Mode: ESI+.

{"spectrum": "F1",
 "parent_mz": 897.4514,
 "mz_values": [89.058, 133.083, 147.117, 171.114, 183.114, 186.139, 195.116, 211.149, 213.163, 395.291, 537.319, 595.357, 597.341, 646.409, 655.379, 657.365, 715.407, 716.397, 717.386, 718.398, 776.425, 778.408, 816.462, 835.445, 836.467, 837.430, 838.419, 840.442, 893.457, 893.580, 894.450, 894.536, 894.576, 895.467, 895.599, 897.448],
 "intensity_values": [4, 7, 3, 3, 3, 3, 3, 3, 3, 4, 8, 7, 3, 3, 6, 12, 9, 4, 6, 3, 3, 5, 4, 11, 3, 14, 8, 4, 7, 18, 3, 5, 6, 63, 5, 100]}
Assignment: Ion formula probably C43H70NaO18+. A better scan would help confirm this. Retention 6.5 min.

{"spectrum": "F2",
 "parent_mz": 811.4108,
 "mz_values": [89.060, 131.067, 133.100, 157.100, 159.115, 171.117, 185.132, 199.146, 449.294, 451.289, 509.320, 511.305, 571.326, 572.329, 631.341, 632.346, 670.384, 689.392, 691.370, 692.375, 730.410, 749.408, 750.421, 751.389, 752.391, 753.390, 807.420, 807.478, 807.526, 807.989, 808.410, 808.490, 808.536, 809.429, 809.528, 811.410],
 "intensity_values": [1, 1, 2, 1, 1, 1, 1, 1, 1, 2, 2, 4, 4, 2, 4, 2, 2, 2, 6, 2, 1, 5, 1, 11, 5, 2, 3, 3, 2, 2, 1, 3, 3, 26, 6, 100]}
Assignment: Ion formula probably C39H64NaO16+. A better scan would help confirm this. Retention 6.5 min.

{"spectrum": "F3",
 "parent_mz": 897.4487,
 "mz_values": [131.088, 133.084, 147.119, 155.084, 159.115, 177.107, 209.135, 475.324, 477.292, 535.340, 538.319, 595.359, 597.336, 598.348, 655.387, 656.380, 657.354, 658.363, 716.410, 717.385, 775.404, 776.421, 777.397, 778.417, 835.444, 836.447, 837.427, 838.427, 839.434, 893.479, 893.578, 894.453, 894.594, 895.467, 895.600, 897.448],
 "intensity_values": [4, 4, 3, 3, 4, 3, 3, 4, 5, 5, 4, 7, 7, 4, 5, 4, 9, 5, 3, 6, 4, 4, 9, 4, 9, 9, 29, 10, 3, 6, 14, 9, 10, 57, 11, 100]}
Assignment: Ion formula probably C43H70NaO18+. Retention 6.5 min.

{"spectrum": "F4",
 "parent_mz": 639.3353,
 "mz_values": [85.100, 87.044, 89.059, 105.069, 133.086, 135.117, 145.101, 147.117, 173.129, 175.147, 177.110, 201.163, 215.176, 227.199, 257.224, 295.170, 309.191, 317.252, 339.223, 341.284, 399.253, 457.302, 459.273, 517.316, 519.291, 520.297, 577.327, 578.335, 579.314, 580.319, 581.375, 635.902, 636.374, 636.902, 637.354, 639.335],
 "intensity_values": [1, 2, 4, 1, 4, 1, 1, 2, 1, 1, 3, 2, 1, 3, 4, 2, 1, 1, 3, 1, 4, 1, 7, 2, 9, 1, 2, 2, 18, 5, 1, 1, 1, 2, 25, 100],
 "ion": ["", "C4H7O2+", "C4H9O2+", "C8H9+", "C6H13O3+", "C10H15+", "C11H13+", "C11H15+", "", "C13H19+", "", "C15H21+", "", "C14H27O2+", "", "C20H23O2+", "C14H29O7+", "", "", "C24H37O+", "", "C21H45O10+ loss of C10H7NaO2", "C25H40NaO6+ loss of C6H12O6", "C30H45O7+ loss of CH7NaO5", "", "", "", "", "", "", "", "", "", "", "", "precursor"]}
Assignment: Ion formula probably C31H52NaO12+. A better scan would help confirm this. Estimated probability 0.79. Retention 6.5 min.

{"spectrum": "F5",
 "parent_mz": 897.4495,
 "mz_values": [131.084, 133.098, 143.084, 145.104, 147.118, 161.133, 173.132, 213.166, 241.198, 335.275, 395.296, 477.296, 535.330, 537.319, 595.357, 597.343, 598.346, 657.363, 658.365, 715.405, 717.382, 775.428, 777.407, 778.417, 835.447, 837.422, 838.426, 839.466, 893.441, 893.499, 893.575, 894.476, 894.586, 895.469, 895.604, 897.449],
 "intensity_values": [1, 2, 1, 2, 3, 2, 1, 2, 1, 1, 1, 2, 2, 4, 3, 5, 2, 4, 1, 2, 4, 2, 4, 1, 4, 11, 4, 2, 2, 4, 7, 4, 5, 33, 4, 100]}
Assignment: Ion formula probably C43H70NaO18+. A better scan would help confirm this. Retention 6.5 min.

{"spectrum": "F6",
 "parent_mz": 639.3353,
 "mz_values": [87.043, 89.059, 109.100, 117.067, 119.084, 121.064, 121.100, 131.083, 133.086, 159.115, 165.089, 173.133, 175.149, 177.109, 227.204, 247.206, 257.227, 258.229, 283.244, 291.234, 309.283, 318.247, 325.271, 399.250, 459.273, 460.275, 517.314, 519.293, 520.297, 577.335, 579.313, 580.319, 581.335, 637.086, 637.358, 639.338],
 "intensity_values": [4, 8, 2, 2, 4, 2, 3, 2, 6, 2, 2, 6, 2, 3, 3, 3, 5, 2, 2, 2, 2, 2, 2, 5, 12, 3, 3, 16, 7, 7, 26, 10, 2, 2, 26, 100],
 "ion": ["", "C4H9O2+", "C8H13+", "", "", "C8H9O+", "", "", "C6H13O3+", "", "C8H14NaO2+", "C13H17+", "", "", "", "C17H27O+", "C19H29+", "", "", "", "", "", "", "C23H36NaO4+", "C25H40NaO6+ loss of C6H12O6", "", "", "", "", "C30H50NaO9+ loss of CH2O3", "C29H48NaO10+ loss of C2H4O2", "", "", "", "", "precursor"]}
Assignment: Ion formula probably C31H52NaO12+. A better scan would help confirm this. Estimated probability 0.79. Retention 6.5 min.

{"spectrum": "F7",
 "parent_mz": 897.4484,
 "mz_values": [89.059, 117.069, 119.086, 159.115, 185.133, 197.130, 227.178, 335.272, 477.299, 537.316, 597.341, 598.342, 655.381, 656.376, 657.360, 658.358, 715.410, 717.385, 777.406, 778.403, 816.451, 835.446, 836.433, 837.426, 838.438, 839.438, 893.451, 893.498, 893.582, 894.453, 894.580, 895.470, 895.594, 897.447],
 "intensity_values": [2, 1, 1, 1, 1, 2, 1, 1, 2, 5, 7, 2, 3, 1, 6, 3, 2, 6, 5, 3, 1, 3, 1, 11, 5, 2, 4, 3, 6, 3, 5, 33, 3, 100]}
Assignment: Ion formula probably C43H70NaO18+. A better scan would help confirm this. Retention 6.5 min.

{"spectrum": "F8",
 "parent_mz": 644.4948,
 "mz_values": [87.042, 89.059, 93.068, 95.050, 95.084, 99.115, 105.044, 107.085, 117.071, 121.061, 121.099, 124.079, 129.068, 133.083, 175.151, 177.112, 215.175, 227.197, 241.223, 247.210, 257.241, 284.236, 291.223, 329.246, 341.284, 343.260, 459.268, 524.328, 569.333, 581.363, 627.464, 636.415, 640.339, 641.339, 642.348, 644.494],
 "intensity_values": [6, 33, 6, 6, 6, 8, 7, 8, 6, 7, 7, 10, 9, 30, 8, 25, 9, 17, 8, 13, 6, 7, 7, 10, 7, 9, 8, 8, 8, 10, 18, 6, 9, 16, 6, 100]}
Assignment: Ion formula probably C32H70NO11+. Retention 6.6 min.

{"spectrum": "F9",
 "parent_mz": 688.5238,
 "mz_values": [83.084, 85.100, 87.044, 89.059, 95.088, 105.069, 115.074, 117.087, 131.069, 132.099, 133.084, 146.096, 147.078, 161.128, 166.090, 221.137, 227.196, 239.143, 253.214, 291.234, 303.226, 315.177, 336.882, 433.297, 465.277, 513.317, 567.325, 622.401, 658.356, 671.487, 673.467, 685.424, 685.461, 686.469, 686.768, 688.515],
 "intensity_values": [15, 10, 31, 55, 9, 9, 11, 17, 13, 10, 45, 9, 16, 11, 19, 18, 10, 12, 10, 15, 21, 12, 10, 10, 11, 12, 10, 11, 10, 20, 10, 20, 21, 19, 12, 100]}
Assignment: The ion is C34H74NO12+. A better scan would help confirm this. Retention 6.6 min.

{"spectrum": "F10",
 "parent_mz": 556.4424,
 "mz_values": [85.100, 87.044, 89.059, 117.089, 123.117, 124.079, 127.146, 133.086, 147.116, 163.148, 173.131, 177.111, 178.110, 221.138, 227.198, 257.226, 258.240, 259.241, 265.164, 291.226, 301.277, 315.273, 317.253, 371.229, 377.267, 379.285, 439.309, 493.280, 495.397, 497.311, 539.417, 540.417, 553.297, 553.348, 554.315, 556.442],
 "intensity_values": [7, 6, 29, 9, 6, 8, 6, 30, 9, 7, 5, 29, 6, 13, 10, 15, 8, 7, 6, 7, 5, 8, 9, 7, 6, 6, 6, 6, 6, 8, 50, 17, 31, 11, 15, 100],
 "ion": ["C6H13+", "C4H7O2+", "C4H9O2+", "", "C9H15+", "", "", "C6H13O3+", "C11H15+", "C12H19+", "", "", "", "C10H21O5+", "", "C19H29+", "", "C19H31+", "C12H25O6+", "", "C21H35N+•", "", "", "C16H35O9+ loss of C12H27N", "", "", "", "", "", "", "C28H59O9+ loss of NH3", "", "", "", "", "precursor"]}
Assignment: C28H62NO9+; most likely C28H58O9 as [M+NH4]+. No structure assigned. Likely class: Organooxygen compounds. Estimated probability 0.90. Retention 6.6 min.
Ranked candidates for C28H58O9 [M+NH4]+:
- Octaethylene glycol monododecyl ether, CCCCCCCCCCCCOCCOCCOCCOCCOCCOCCOCCOCCO: 50%
- not listed: 50%

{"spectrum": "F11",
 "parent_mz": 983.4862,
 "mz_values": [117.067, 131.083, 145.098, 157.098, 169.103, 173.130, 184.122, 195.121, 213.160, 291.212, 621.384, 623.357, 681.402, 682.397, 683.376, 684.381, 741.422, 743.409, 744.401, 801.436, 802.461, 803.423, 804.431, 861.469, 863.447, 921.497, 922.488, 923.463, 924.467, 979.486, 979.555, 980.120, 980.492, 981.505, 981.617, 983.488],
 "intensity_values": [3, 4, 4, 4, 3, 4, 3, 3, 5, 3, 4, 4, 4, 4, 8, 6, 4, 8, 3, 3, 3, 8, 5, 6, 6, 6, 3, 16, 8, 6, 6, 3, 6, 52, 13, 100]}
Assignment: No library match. No confident formula. Neutral losses: C2H4O2 to 923.463, C6H12O6 to 803.423. Retention 6.6 min.

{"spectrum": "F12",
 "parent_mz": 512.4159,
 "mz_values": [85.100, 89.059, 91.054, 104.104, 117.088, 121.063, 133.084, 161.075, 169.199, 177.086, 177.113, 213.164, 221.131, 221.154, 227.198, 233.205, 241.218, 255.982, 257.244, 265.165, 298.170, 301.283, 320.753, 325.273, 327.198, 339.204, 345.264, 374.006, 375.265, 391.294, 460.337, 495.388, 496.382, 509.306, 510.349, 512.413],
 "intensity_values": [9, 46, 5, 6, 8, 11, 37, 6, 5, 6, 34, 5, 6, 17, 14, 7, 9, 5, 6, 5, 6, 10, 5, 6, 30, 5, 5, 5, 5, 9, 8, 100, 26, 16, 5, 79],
 "ion": ["C6H13+", "C4H9O2+", "C7H7+", "", "", "", "", "", "", "", "", "C16H21+", "", "C14H21O2+", "", "", "", "", "", "C12H25O6+", "", "", "", "", "", "", "", "", "", "", "", "C26H55O8+ loss of NH3", "C25H54NO8+ loss of CH4", "", "", "precursor"]}
Assignment: Ion formula probably C26H58NO8+. A better scan would help confirm this. Estimated probability 0.73. Retention 6.6 min.

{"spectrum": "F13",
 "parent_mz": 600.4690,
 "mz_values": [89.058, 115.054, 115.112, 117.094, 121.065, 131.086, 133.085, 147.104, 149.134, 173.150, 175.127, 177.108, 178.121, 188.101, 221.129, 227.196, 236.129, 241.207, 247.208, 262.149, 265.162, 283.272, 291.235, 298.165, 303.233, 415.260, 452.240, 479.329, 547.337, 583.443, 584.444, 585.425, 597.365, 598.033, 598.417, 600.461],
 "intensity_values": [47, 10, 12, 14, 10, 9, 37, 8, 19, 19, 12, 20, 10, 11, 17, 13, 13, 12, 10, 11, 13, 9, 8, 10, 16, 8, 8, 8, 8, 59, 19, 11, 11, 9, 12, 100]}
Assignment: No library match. No confident formula. Neutral losses: NH3 to 583.443. Small ions: 131.086 C10H11+, 115.112 C7H15O+, 115.054 C9H7+. Retention 6.6 min.

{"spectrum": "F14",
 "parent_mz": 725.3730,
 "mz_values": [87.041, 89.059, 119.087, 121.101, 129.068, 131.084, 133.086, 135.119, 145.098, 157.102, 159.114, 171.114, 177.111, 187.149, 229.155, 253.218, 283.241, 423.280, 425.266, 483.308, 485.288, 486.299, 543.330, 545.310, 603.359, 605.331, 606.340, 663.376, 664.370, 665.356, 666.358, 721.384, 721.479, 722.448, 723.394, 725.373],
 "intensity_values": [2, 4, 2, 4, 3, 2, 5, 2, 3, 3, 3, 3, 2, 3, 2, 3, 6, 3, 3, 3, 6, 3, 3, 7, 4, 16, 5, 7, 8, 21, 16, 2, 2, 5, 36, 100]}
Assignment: Ion formula probably C35H58NaO14+. A better scan would help confirm this. Retention 6.6 min.

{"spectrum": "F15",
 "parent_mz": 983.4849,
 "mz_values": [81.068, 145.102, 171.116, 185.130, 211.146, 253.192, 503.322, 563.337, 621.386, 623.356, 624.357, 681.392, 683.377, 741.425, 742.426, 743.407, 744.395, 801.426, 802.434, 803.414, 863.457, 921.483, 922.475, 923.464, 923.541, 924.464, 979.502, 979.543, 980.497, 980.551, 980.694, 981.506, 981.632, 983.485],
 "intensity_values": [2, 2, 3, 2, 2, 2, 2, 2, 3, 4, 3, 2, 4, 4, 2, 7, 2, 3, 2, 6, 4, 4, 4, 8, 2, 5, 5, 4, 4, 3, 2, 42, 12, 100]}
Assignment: Ion formula probably C47H76NaO20+. A better scan would help confirm this. Retention 6.6 min.

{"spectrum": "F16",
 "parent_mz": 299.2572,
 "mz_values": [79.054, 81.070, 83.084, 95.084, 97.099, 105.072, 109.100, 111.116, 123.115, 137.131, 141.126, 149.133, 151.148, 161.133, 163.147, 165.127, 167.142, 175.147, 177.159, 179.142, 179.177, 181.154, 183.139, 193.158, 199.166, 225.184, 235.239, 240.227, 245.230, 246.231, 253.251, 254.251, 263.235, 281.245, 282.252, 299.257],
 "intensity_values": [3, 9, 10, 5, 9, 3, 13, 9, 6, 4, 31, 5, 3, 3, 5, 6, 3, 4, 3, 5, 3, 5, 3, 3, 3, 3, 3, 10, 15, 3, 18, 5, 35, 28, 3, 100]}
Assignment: The ion is C18H35O3+. A better scan would help confirm this. Retention 6.6 min.

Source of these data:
Sample origin: Homo sapiens
Mass spectrometer: maXis
Study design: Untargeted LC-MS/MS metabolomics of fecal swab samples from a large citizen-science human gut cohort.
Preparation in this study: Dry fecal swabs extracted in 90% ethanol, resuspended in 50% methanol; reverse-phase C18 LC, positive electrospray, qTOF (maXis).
Material: feces
Extract: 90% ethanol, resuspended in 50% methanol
Dataset: AmericanGut3K dataset
